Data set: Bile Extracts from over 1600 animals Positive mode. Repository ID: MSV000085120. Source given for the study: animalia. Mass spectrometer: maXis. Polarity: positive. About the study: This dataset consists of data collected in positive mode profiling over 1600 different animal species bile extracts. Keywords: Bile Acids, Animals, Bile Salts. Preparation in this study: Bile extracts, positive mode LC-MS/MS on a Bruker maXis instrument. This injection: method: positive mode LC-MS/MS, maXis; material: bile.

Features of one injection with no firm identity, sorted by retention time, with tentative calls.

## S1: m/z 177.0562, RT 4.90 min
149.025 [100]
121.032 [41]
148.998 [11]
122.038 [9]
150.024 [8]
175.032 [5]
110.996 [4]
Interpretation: Tentative composition C7H13O3S+. Possibly formed in the source. Estimated probability 0.53.
Annotated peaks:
- 149.025 C5H9O3S+ (C2H4 lost)
- 121.032 C4H9O2S+ (C3H4O lost)

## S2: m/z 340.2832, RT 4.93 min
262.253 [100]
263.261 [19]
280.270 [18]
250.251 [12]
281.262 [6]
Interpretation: Probably Cer 20:2;O2, C20H37NO3, as [M+H]+. Estimated probability 0.81.
Annotated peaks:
- 262.253 C18H32N+ (C2H6O3 lost)
- 250.251 C17H32N+ (C3H6O3 lost)

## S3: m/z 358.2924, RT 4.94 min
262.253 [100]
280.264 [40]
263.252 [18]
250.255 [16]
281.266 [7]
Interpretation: Tentative composition C20H40NO4+. Another ion of the same compound would help confirm this. Estimated probability 0.62.
Annotated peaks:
- 280.264 C18H34NO+ (C2H6O3 lost)
- 262.253 C18H32N+ (C2H8O4 lost)
- 250.255 C17H32N+ (C3H8O4 lost)

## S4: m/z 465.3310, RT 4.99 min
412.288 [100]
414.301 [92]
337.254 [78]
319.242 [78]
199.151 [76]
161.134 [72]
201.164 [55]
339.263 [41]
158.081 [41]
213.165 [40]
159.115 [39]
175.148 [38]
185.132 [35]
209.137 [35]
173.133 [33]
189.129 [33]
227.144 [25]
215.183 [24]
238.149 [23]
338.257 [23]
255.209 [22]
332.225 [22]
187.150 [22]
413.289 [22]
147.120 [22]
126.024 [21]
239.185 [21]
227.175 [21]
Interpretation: Tentative composition C26H45N2O5+. Likely class: Steroids and steroid derivatives. Estimated probability 0.75.
Annotated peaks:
- 412.288 C26H38NO3+ (2 H2O + NH3 lost)
- 339.263 C19H35N2O3+ (C7H10O2 lost)
- 337.254 C24H33O+ (C2H12N2O4 lost)
- 319.242 C24H31+ (C2H14N2O5 lost)
- 227.175 C12H23N2O2+
- 227.144 C16H19O+
- 213.165 C16H21+
- 209.137 C9H21O5+
- 201.164 C15H21+
- 189.129 C13H17O+
- 185.132 C14H17+
- 175.148 C13H19+
- 173.133 C13H17+
- 161.134 C12H17+
- 159.115 C12H15+
- 158.081 C7H12NO3+

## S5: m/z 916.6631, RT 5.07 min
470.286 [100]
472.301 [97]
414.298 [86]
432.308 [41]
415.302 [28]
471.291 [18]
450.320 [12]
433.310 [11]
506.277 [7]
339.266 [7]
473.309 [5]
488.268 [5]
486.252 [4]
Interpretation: Tentatively glycodeoxycholic acid, CC(CCC(=O)NCC(=O)O)C1CCC2C3CCC4CC(O)CCC4(C)C3CC(O)C12C (C26H43NO5, [2M+NH4]+). Another ion of the same compound would help confirm this. Estimated probability 0.53.
Annotated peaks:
- 506.277 C27H40NO8+

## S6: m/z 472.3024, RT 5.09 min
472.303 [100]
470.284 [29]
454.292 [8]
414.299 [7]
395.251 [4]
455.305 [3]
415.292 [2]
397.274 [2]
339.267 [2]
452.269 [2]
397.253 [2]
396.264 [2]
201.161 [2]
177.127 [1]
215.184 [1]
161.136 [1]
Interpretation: Composition C26H43NNaO5+; not identified further.

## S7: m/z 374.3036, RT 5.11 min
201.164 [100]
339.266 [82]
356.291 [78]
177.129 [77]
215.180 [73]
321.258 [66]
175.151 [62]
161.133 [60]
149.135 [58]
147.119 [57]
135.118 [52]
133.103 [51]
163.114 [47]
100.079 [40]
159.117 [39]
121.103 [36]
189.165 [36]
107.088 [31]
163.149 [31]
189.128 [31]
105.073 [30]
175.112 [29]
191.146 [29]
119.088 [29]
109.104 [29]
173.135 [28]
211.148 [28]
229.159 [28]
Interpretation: Tentative composition C24H40NO2+. Estimated probability 0.70.
Annotated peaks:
- 356.291 C24H38NO+ (H2O lost)
- 339.266 C24H35O+ (H2O + NH3 lost)
- 321.258 C24H33+ (2 H2O + NH3 lost)
- 229.159 C16H21O+ (C8H19NO lost)
- 215.180 C16H23+ (C8H17NO2 lost)
- 201.164 C15H21+ (C9H19NO2 lost)
- 189.165 C14H21+ (C10H19NO2 lost)
- 189.128 C13H17O+ (C11H23NO lost)
- 177.129 C12H17O+ (C12H23NO lost)
- 175.112 C12H15O+ (C12H25NO lost)
- 163.149 C12H19+
- 161.133 C12H17+
- 159.117 C12H15+
- 135.118 C10H15+
- 133.103 C10H13+
- 121.103 C9H13+
Ranked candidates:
- CC(CCC(N)=O)C1CCC2C3CC=C4CC(O)CCC4(C)C3CCC12C as [M+H]+, p=18%
- CC(CCC(N)=O)C1CCC2C3C(O)CC4CC(O)CCC4(C)C3CCC12C as [M+H-H2O]+, p=5%
- CC(CCC(N)=O)C1CCC2C3CC(O)C4CC(O)CCC4(C)C3CCC12C as [M+H-H2O]+ (in silico), p=4%
- other, p=73%

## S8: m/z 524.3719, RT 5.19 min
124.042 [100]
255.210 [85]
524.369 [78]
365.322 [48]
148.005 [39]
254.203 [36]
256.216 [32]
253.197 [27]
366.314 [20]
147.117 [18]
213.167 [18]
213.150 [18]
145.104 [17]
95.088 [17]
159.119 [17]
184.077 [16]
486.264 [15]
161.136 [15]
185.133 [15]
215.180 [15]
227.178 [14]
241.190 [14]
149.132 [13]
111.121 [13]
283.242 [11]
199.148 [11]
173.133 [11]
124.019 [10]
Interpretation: Composition C26H55NO7P+; not identified further. Likely class: Glycerophospholipids. This scan alone may not settle the call. Estimated probability 0.94.
Annotated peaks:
- 524.369 C26H55NO7P+ precursor
- 366.314 C19H45NO3P+ (C7H10O4 lost)
- 283.242 C21H31+
- 255.210 C19H27+
- 253.197 C19H25+
- 227.178 C17H23+
- 215.180 C16H23+
- 199.148 C15H19+
- 185.133 C14H17+
- 184.077 C12H10NO+
- 173.133 C13H17+
- 149.132 C11H17+
- 147.117 C11H15+
